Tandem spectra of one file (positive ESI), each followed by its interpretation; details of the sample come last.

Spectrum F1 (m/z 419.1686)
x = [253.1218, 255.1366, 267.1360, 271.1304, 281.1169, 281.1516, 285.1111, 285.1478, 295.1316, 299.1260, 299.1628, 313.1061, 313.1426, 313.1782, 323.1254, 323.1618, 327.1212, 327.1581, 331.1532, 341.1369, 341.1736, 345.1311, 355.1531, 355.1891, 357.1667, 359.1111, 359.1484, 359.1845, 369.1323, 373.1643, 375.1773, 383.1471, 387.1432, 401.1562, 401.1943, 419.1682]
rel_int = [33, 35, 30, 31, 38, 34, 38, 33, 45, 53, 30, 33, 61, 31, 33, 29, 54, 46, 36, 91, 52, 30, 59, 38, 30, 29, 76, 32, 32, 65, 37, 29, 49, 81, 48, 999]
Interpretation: Best ion formula, uncertain: C22H27O8+. Elutes at 358 s.
Peak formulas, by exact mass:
- 253.1218 = C17H17O2+ (loss of C5H10O6)
- 255.1366 = C17H19O2+ (loss of C5H8O6)
- 267.1360 = C18H19O2+ (loss of C4H8O6)
- 281.1169 = C18H17O3+ (loss of C4H10O5)
- 281.1516 = C19H21O2+ (loss of C3H6O6)
- 285.1111 = C17H17O4+ (loss of C5H10O4)
- 285.1478 = C18H21O3+ (loss of C4H6O5)
- 295.1316 = C19H19O3+ (loss of C3H8O5)
- 299.1260 = C18H19O4+ (loss of C4H8O4)
- 299.1628 = C19H23O3+ (loss of C3H4O5)
- 313.1061 = C18H17O5+ (loss of C4H10O3)
- 313.1426 = C19H21O4+ (loss of C3H6O4)
- 313.1782 = C20H25O3+ (loss of C2H2O5)
- 323.1618 = C21H23O3+ (loss of CH4O5)
- 327.1212 = C19H19O5+ (loss of C3H8O3)
- 327.1581 = C20H23O4+ (loss of C2H4O4)
- 331.1532 = C19H23O5+ (loss of C3H4O3)
- 341.1369 = C20H21O5+ (loss of C2H6O3)
- 341.1736 = C21H25O4+ (loss of CH2O4)
- 345.1311 = C19H21O6+ (loss of C3H6O2)
- 355.1531 = C21H23O5+ (loss of CH2O2 + H2O)
- 359.1111 = C19H19O7+ (loss of C3H8O)
- 359.1484 = C20H23O6+ (loss of C2H4O2)
- 369.1323 = C21H21O6+ (loss of CH6O2)
- 383.1471 = C22H23O6+ (loss of 2 H2O)
- 387.1432 = C21H23O7+ (loss of CH4O)
- 419.1682 = C22H27O8+ (precursor)

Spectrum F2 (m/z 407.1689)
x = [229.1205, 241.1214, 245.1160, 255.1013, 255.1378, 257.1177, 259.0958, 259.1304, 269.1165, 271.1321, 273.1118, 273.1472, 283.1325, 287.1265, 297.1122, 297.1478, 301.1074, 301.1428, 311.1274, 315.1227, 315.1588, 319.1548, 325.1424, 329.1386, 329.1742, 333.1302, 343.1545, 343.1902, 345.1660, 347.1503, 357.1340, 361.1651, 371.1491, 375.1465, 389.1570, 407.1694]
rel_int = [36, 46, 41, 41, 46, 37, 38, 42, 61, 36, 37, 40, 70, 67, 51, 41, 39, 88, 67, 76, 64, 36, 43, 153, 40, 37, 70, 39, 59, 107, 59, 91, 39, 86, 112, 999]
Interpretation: C21H27O8+; most likely C21H26O8 as [M+H]+. No structure assigned. Elutes at 353 s.
Peak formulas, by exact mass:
- 229.1205 = C15H17O2+ (loss of C6H10O6)
- 241.1214 = C16H17O2+ (loss of C5H10O6)
- 245.1160 = C15H17O3+ (loss of C6H10O5)
- 255.1013 = C16H15O3+ (loss of C5H12O5)
- 255.1378 = C17H19O2+ (loss of C4H8O6)
- 259.0958 = C15H15O4+ (loss of C6H12O4)
- 269.1165 = C17H17O3+ (loss of C4H10O5)
- 271.1321 = C17H19O3+ (loss of C4H8O5)
- 273.1118 = C16H17O4+ (loss of C5H10O4)
- 273.1472 = C17H21O3+ (loss of C4H6O5)
- 283.1325 = C18H19O3+ (loss of C3H8O5)
- 287.1265 = C17H19O4+ (loss of C4H8O4)
- 297.1478 = C19H21O3+ (loss of C2H6O5)
- 301.1428 = C18H21O4+ (loss of C3H6O4)
- 311.1274 = C19H19O4+ (loss of C2H8O4)
- 315.1588 = C19H23O4+ (loss of C2H4O4)
- 325.1424 = C20H21O4+ (loss of CH6O4)
- 329.1742 = C20H25O4+ (loss of CH2O4)
- 389.1570 = C21H25O7+ (loss of H2O)
- 407.1694 = C21H27O8+ (precursor)

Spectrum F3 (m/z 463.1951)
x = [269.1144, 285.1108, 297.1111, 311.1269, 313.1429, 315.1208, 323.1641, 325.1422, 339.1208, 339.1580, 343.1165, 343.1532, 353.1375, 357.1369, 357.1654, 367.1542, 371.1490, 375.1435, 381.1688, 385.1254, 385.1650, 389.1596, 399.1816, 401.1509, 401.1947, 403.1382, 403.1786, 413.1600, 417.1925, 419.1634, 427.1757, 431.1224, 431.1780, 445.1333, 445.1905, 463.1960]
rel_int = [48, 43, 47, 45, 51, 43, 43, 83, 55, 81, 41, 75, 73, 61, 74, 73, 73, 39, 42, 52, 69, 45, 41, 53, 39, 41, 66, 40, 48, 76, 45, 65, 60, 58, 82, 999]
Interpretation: C24H31O9+; most likely C24H30O9 as [M+H]+. No structure assigned. Elutes at 362 s.

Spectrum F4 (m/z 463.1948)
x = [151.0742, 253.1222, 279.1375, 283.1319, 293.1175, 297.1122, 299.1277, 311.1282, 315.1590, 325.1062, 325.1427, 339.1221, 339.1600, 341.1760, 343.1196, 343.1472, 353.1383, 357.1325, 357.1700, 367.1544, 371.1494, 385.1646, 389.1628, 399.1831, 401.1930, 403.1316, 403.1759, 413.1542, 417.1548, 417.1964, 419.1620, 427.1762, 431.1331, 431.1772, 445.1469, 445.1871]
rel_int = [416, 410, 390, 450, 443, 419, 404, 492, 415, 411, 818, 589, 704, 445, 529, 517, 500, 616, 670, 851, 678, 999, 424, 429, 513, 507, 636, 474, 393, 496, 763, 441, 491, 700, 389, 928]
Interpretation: C24H31O9+; most likely C24H30O9 as [M+H]+. No structure assigned. Elutes at 363 s.

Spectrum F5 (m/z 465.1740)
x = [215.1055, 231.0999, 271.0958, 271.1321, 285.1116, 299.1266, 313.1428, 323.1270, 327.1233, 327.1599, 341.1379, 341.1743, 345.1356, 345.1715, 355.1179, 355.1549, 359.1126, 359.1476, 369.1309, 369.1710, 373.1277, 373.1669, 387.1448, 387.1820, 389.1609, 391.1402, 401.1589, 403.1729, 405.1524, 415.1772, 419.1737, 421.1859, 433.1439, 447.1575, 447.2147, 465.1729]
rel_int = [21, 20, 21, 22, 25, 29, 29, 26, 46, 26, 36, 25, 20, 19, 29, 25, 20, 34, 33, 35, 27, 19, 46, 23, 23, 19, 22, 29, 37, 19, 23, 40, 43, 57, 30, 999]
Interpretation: Best ion formula, uncertain: C23H29O10+. This scan alone may not settle the call. Elutes at 354 s.

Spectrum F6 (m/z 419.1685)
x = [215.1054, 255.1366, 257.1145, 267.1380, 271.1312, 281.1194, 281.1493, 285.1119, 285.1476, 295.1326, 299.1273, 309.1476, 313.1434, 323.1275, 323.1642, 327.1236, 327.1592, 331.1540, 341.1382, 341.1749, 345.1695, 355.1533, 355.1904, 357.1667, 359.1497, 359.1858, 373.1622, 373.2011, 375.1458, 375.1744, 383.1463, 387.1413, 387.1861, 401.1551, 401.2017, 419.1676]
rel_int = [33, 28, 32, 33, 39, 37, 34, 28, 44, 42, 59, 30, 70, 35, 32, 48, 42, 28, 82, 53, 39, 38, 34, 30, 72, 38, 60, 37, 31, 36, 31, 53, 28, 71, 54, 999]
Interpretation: Best ion formula, uncertain: C22H27O8+. Elutes at 365 s.

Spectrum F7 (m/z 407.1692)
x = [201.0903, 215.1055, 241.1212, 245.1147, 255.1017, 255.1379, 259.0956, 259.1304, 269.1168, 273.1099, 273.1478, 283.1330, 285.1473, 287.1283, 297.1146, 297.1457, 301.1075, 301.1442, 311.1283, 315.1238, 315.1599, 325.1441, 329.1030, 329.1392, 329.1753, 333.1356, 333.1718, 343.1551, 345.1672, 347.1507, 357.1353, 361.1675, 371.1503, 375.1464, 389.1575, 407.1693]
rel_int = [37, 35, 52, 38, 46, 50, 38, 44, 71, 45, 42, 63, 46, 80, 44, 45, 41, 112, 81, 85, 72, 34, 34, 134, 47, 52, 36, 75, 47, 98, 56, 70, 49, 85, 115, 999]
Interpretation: Best ion formula, uncertain: C21H27O8+. This scan alone may not settle the call. Elutes at 355 s.

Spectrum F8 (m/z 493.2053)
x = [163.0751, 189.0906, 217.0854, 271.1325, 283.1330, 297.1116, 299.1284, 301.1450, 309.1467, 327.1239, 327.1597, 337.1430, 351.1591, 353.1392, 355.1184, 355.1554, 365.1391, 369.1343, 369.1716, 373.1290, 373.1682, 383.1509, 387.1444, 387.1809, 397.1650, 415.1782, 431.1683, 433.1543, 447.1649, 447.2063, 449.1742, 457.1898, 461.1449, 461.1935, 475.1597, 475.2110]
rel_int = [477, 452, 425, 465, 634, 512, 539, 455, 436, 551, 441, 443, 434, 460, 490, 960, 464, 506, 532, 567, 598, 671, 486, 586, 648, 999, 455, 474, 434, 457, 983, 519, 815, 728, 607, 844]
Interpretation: Best ion formula, uncertain: C25H33O10+. This scan alone may not settle the call. Elutes at 359 s.

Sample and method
Source given for the study: environmental samples
Mass spectrometer: Q Exactive
Material: deep seawater dissolved organic matter
Setting: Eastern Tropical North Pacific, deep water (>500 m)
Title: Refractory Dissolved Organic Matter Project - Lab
